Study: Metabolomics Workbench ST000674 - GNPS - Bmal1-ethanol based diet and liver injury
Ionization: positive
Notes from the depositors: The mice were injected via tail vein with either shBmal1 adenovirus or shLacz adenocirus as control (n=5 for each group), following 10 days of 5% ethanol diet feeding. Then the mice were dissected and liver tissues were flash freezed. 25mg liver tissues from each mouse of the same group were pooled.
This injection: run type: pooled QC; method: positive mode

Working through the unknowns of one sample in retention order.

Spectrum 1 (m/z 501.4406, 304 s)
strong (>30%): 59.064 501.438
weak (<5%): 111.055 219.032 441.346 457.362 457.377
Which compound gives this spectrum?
Composition C32H57N2O2+; not identified further. This ion alone may not settle the call.

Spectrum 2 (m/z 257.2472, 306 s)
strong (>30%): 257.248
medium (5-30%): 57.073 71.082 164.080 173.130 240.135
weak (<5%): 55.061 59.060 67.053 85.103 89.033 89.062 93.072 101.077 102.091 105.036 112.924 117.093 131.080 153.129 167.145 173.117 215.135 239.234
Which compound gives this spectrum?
Likely formula C16H32O2 ([M+H]+, ion C16H33O2+).

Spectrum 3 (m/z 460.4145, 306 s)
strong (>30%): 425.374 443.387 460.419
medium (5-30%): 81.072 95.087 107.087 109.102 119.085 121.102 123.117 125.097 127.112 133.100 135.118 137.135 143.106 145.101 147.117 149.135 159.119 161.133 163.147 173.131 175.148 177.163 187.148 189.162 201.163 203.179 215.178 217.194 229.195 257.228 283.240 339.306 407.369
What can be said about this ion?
Precursor loses NH3 to 443.387. By mass alone: 161.133 C12H17+, 147.117 C11H15+, 145.101 C11H13+, 135.118 C10H15+, 125.097 C8H13O+, 123.117 C9H15+, 121.102 C9H13+, 119.085 C9H11+, 109.102 C8H13+.

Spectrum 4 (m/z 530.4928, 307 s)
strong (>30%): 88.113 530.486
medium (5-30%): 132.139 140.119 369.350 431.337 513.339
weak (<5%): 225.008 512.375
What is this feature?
Formula candidates: C35H64NO2+, score 0.81. Top candidate: [M+H]+ of C35H63NO2. If C35H64NO2+: main product ions: 369.350 C27H45+, 132.139 C7H18NO+, 88.113 C5H14N+.

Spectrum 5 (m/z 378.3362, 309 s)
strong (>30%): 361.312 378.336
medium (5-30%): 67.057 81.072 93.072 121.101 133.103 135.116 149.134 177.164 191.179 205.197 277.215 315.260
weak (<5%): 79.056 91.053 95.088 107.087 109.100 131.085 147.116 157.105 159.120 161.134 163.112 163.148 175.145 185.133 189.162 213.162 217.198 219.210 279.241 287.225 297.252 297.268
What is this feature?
Tentatively the lipid FA 22:4 ethyl ester (C24H40O2, [M+NH4]+).
Peak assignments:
121.101 C9H13+
149.134 C11H17+
161.134 C12H17+
177.164 C13H21+
185.133 C14H17+
191.179 C14H23+
277.215 C18H29O2+
361.312 C24H41O2+
378.336 C24H44NO2+ (precursor)

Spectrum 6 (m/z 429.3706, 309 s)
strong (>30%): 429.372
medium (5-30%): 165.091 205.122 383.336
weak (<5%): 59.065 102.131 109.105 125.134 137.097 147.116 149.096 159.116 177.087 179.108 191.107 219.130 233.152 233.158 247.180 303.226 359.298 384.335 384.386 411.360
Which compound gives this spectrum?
Composition C29H49O2+; not identified further. This scan alone may not settle the call.
Peak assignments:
125.134 C9H17+
137.097 C9H13O+
147.116 C11H15+
149.096 C10H13O+
165.091 C10H13O2+
179.108 C11H15O2+
191.107 C12H15O2+
205.122 C13H17O2+
411.360 C29H47O+
429.372 C29H49O2+ (precursor)

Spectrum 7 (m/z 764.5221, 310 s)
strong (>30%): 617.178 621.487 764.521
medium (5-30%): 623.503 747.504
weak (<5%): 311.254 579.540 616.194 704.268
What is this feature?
Ion formula probably C43H75NO8P+. Class: Glycerophospholipids.
Peak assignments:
623.503 C41H67O4+
764.521 C43H75NO8P+ (precursor)

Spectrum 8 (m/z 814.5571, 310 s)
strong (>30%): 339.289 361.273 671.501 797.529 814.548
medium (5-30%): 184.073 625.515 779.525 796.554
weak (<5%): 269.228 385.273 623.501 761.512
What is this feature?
Precursor loses NH3 to 797.529. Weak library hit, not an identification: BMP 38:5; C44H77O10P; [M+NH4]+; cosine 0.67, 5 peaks.
